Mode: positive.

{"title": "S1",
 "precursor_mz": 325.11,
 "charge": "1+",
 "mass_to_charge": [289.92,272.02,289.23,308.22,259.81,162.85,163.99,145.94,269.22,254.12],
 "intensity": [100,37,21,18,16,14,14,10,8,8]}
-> Best ion formula, uncertain: C12H21O10+. This spectrum alone may not be enough to confirm it. RT 783 s. CE 35.

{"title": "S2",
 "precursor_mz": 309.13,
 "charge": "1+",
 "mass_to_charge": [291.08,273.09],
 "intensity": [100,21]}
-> Best ion formula, uncertain: C11H21N2O8+. This spectrum alone may not be enough to confirm it. RT 744 s. CE 35.

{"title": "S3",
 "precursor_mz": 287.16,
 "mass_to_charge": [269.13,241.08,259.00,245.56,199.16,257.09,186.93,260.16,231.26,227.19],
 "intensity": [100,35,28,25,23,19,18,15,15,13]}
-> Best ion formula, uncertain: C18H23O3+. This spectrum alone may not be enough to confirm it. RT 645 s. CE 35.

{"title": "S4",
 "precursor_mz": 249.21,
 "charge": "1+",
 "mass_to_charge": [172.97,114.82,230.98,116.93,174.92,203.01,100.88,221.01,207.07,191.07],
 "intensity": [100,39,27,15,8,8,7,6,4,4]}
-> Best ion formula, uncertain: C13H29O4+. This spectrum alone may not be enough to confirm it. RT 384 s. CE 35.

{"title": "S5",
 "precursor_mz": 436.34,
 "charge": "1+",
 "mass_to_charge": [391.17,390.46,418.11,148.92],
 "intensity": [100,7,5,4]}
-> Best ion formula, uncertain: C26H46NO4+. This spectrum alone may not be enough to confirm it. RT 418 s. CE 35.

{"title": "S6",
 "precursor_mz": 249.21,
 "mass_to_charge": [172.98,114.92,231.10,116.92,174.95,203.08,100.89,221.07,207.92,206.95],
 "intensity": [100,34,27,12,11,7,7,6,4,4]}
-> Best ion formula, uncertain: C13H29O4+. This spectrum alone may not be enough to confirm it. RT 529 s. CE 35.

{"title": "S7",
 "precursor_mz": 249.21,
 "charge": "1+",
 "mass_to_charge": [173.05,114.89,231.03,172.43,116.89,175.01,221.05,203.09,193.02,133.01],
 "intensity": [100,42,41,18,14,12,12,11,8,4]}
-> Best ion formula, uncertain: C13H29O4+. This spectrum alone may not be enough to confirm it. RT 526 s. CE 35.

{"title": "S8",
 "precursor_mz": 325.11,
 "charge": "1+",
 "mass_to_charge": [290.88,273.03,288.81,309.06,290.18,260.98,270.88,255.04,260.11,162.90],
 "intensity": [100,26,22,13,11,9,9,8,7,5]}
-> Best ion formula, uncertain: C12H21O10+. This spectrum alone may not be enough to confirm it. RT 760 s. CE 35.

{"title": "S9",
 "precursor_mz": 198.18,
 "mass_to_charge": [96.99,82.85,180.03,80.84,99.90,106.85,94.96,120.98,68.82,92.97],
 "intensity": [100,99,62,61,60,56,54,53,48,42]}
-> Best ion formula, uncertain: C12H24NO+. This spectrum alone may not be enough to confirm it. RT 428 s. CE 35.

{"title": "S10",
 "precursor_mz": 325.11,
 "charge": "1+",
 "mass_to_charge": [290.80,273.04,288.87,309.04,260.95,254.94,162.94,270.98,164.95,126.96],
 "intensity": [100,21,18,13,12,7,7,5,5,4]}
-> Best ion formula, uncertain: C12H21O10+. This spectrum alone may not be enough to confirm it. RT 763 s. CE 35.

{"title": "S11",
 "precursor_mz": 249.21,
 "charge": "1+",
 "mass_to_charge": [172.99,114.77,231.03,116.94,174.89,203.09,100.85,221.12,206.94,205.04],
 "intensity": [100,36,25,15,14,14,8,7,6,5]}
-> Best ion formula, uncertain: C13H29O4+. This spectrum alone may not be enough to confirm it. RT 387 s. CE 35.

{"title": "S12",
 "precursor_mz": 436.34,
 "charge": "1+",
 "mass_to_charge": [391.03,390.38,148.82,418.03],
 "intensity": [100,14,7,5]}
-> Best ion formula, uncertain: C26H46NO4+. This spectrum alone may not be enough to confirm it. RT 510 s. CE 35.

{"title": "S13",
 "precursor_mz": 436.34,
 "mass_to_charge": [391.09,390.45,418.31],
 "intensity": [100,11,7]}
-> Best ion formula, uncertain: C26H46NO4+. This spectrum alone may not be enough to confirm it. RT 362 s. CE 35.

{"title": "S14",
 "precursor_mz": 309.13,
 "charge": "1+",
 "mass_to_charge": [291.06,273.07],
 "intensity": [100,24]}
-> Best ion formula, uncertain: C11H21N2O8+. This spectrum alone may not be enough to confirm it. RT 737 s. CE 35.

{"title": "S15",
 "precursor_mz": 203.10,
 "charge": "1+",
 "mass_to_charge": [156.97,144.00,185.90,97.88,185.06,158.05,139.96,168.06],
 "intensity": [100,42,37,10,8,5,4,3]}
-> Best ion formula, uncertain: C8H15N2O4+. This spectrum alone may not be enough to confirm it. RT 842 s. CE 35.

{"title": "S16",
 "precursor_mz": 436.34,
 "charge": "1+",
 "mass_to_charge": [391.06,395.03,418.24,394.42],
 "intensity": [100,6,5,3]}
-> Best ion formula, uncertain: C26H46NO4+. This spectrum alone may not be enough to confirm it. RT 384 s. CE 35.

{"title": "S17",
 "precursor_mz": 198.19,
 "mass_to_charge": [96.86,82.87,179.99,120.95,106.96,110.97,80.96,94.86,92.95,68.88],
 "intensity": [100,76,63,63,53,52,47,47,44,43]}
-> Best ion formula, uncertain: C12H24NO+. This spectrum alone may not be enough to confirm it. RT 366 s. CE 35.

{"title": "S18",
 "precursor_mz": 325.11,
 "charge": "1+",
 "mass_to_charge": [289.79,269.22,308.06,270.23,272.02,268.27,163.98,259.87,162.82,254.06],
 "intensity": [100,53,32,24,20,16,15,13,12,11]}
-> Best ion formula, uncertain: C12H21O10+. This spectrum alone may not be enough to confirm it. RT 805 s. CE 35.

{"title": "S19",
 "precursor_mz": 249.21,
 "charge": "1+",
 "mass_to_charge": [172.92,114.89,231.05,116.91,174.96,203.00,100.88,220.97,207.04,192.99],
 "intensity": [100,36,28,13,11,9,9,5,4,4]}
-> Best ion formula, uncertain: C13H29O4+. This spectrum alone may not be enough to confirm it. RT 468 s. CE 35.

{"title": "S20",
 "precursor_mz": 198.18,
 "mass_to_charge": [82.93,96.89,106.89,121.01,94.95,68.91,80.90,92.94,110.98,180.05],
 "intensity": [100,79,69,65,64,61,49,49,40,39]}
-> Best ion formula, uncertain: C12H24NO+. This spectrum alone may not be enough to confirm it. RT 557 s. CE 35.

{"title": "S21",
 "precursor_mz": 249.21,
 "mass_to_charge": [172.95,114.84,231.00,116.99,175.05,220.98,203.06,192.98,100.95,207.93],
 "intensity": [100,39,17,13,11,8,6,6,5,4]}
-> Best ion formula, uncertain: C13H29O4+. This spectrum alone may not be enough to confirm it. RT 447 s. CE 35.

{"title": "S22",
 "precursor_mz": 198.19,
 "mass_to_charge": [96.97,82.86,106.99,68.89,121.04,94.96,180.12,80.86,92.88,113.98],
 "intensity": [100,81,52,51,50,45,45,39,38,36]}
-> Best ion formula, uncertain: C12H24NO+. This spectrum alone may not be enough to confirm it. RT 431 s. CE 35.

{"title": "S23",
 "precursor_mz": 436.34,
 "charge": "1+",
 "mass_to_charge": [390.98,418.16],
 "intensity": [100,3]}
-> Best ion formula, uncertain: C26H46NO4+. This spectrum alone may not be enough to confirm it. RT 416 s. CE 35.

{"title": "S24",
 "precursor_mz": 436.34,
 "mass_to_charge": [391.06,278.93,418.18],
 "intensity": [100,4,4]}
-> Best ion formula, uncertain: C26H46NO4+. This spectrum alone may not be enough to confirm it. RT 393 s. CE 35.

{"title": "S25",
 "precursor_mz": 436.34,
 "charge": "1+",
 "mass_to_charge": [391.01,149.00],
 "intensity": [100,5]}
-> Best ion formula, uncertain: C26H46NO4+. This spectrum alone may not be enough to confirm it. RT 472 s. CE 35.

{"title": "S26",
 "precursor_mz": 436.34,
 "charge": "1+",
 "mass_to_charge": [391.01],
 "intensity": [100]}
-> Best ion formula, uncertain: C26H46NO4+. This spectrum alone may not be enough to confirm it. RT 481 s. CE 35.

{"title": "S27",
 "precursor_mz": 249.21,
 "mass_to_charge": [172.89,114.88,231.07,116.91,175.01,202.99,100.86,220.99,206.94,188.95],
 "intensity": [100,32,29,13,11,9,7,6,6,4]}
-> Best ion formula, uncertain: C13H29O4+. This spectrum alone may not be enough to confirm it. RT 410 s. CE 35.

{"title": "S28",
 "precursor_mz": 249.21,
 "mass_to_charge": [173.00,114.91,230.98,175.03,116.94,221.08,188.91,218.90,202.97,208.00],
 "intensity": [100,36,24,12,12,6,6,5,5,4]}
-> Best ion formula, uncertain: C13H29O4+. This spectrum alone may not be enough to confirm it. RT 556 s. CE 35.

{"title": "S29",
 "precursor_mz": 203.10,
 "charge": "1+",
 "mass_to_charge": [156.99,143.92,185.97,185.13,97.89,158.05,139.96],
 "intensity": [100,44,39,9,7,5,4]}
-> Best ion formula, uncertain: C8H15N2O4+. This spectrum alone may not be enough to confirm it. RT 835 s. CE 35.

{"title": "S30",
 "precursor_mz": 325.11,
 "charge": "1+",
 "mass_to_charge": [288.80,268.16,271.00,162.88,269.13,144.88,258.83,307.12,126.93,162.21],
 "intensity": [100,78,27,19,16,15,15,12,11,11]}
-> Best ion formula, uncertain: C12H21O10+. This spectrum alone may not be enough to confirm it. RT 826 s. CE 35.

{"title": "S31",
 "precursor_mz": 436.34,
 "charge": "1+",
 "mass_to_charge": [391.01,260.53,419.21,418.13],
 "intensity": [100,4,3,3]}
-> Best ion formula, uncertain: C26H46NO4+. This spectrum alone may not be enough to confirm it. RT 506 s. CE 35.

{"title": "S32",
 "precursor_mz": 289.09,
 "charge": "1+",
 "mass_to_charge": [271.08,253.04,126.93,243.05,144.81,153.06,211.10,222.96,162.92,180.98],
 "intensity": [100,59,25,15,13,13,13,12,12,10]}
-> Best ion formula, uncertain: C12H17O8+. This spectrum alone may not be enough to confirm it. RT 756 s. CE 35.

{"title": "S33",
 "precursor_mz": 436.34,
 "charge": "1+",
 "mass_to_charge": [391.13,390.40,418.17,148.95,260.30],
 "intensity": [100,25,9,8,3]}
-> Best ion formula, uncertain: C26H46NO4+. This spectrum alone may not be enough to confirm it. RT 447 s. CE 35.

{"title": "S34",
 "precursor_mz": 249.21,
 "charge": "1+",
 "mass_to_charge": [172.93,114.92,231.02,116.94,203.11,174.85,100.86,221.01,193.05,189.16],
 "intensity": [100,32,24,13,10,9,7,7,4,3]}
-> Best ion formula, uncertain: C13H29O4+. This spectrum alone may not be enough to confirm it. RT 472 s. CE 35.

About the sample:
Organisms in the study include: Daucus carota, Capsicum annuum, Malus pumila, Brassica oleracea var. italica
Mass spectrometer: LTQ-FT (Thermo Fisher Scientific)
Sample: organism: Fragaria x ananassa; tissue: fruit; isolate: KDRI2022_SE62_KP015
Title: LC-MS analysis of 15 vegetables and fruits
